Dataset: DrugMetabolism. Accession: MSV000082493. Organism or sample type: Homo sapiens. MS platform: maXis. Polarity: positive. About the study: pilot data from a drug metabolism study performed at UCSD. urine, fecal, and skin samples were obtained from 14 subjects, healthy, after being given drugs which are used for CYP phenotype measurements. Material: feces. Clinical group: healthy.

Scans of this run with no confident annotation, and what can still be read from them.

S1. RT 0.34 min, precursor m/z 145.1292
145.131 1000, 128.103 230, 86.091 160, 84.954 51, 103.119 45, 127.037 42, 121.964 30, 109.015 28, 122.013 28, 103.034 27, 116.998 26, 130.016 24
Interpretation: Precursor loses NH3 to 128.103, C2H2O to 103.119. No formula scored well. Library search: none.

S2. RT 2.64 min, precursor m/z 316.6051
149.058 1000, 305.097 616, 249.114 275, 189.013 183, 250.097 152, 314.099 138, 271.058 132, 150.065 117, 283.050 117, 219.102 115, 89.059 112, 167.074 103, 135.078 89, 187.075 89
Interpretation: Fragments with one fitting formula: 89.059 C4H9O2+. No formula scored well. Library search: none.

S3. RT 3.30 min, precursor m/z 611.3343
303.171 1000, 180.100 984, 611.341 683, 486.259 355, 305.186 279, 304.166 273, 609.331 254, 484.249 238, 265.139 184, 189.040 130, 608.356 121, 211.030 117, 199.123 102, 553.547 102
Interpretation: Ion formula probably C33H45N4O7+. What was isolated is the M+2 isotope of that ion. Confidence 0.56.

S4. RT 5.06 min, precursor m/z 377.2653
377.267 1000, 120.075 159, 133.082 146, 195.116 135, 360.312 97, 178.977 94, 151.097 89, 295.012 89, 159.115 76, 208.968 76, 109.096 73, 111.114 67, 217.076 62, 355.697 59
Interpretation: Ion formula probably C23H37O4+. The call may need more than this one scan.

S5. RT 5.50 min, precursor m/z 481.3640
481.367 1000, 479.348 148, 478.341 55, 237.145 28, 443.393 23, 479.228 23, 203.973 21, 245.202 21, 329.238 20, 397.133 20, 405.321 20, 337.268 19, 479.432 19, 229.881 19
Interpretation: Candidate ion formulas, none certain: C27H49N2O5+, score 0.09. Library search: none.

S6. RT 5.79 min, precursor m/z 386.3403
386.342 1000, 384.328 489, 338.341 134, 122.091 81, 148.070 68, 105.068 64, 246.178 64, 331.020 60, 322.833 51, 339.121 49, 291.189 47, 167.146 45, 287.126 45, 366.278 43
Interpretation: Candidate ion formulas, none certain: C26H44NO+, score 0.35. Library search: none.

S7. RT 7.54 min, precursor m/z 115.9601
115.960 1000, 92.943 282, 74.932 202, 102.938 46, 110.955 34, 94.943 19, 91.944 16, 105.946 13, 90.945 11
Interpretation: Reads as inorganic or metal-containing ion. Confidence 0.80.
